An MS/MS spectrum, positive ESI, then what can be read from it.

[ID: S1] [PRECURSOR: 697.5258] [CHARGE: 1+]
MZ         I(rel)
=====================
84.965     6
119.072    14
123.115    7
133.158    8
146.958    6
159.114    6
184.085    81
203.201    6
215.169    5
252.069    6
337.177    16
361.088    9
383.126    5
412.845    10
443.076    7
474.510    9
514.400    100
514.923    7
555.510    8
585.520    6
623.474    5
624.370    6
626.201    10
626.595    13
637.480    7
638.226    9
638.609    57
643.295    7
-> Tentatively the lipid SM 32:1;O2 (C37H75N2O6P, [M+Na]+). This ion alone may not settle the call. Retention 23.7 min.
Peaks: m/z 623.474 C35H69NaO5P+; m/z 146.958 C2N2O4P+

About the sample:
Sample origin: Homo sapiens
Instrument: Orbitrap Eclipse
Preparation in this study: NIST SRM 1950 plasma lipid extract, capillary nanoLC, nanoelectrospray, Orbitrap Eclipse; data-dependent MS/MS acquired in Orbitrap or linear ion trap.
Method: MS/MS in quadrupole linear ion trap
Material: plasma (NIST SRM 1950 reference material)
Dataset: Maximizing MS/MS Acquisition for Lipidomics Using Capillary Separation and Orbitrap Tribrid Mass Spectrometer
